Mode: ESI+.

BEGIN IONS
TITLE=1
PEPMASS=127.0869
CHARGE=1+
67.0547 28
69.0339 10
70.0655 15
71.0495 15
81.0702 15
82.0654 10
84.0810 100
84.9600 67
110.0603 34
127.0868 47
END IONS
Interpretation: C6H11N2O+; most likely C6H10N2O as [M+H]+. No structure assigned. Confidence 0.77. Retention 1.0 min.
Fragment ions: 67.0547 C5H7+ (CH4N2O lost); 69.0339 C4H5O+ (C2H6N2 lost); 70.0655 C4H8N+ (C2H3NO lost); 71.0495 C4H7O+ (C2H4N2 lost); 82.0654 C5H8N+ (CH3NO lost); 84.0810 C5H10N+ (HNCO lost); 110.0603 C6H8NO+ (NH3 lost); 127.0868 C6H11N2O+ precursor

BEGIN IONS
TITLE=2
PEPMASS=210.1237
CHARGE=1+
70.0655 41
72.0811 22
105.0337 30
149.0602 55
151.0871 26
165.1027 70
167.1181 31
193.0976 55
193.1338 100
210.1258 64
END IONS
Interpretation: The ion is C10H16N3O2+. Confidence 0.91. Retention 1.0 min.
Fragment ions: 70.0655 C4H8N+; 72.0811 C4H10N+; 105.0337 C7H5O+; 149.0602 C9H9O2+ (CH7N3 lost); 151.0871 C8H11N2O+ (C2H5NO lost); 165.1027 C9H13N2O+ (CH3NO lost); 167.1181 C9H15N2O+ (HNCO lost); 193.0976 C10H13N2O2+ (NH3 lost); 210.1258 C10H16N3O2+ precursor

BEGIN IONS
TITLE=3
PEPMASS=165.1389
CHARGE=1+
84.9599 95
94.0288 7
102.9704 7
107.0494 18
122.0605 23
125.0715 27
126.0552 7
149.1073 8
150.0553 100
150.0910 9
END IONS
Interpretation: The ion is C10H17N2+. A better scan would help confirm this. Much of the strong signal is not assigned to this ion. Retention 1.0 min.

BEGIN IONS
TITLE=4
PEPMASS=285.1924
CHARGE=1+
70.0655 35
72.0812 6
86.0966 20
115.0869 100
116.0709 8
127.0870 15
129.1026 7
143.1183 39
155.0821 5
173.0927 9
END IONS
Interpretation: Ion formula probably C13H25N4O3+. Confidence 0.55. Retention 1.0 min.
Fragment ions: 70.0655 C4H8N+; 72.0812 C4H10N+; 86.0966 C5H12N+; 115.0869 C5H11N2O+; 116.0709 C5H10NO2+; 127.0870 C6H11N2O+; 129.1026 C6H13N2O+; 143.1183 C7H15N2O+; 155.0821 C7H11N2O2+; 173.0927 C7H13N2O3+

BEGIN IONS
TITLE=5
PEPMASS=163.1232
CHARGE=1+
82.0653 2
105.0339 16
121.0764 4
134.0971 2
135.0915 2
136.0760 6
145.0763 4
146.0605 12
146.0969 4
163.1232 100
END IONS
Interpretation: The ion is C10H15N2+. Retention 1.0 min.

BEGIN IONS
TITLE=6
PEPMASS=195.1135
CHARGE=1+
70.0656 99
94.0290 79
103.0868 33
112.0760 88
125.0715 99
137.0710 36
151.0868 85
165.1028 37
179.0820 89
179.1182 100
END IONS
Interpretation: C10H15N2O2+; most likely C10H14N2O2 as [M+H]+. No structure assigned. A better scan would help confirm this. Confidence 0.72. Retention 1.0 min.
Fragment ions: 70.0656 C4H8N+; 94.0290 C5H4NO+; 103.0868 C4H11N2O+ (C6H4O lost); 112.0760 C6H10NO+ (C4H5NO lost); 125.0715 C6H9N2O+ (C4H6O lost); 137.0710 C7H9N2O+ (C3H6O lost); 151.0868 C8H11N2O+ (C2H4O lost); 165.1028 C9H13N2O+ (CH2O lost); 179.0820 C9H11N2O2+ (CH4 lost)

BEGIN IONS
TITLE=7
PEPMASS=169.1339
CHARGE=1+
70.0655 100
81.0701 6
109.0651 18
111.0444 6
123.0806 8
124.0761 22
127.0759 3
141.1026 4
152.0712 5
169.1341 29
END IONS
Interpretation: C9H17N2O+; most likely C9H16N2O as [M+H]+. No structure assigned. Confidence 0.88. Retention 1.1 min.
Fragment ions: 70.0655 C4H8N+ (C5H9NO lost); 81.0701 C6H9+ (C3H8N2O lost); 109.0651 C7H9O+ (C2H8N2 lost); 123.0806 C8H11O+ (CH6N2 lost); 124.0761 C7H10NO+ (C2H7N lost); 141.1026 C7H13N2O+ (C2H4 lost); 169.1341 C9H17N2O+ precursor

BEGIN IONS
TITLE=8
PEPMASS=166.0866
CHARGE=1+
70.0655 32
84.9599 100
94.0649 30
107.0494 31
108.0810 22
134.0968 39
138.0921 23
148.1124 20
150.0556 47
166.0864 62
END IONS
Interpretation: The ion is C9H12NO2+. Confidence 1.00. Retention 1.1 min.
Fragment ions: 70.0655 C4H8N+ (C5H4O2 lost); 94.0649 C6H8N+ (C3H4O2 lost); 107.0494 C7H7O+ (C2H5NO lost); 108.0810 C7H10N+ (C2H2O2 lost); 138.0921 C8H12NO+ (CO lost); 150.0556 C8H8NO2+ (CH4 lost); 166.0864 C9H12NO2+ precursor

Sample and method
Source: Homo sapiens
MS platform: Q Exactive
Run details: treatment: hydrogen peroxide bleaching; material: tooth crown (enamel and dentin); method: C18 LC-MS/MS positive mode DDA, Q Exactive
Dataset: phase 3 300 human teeth samples
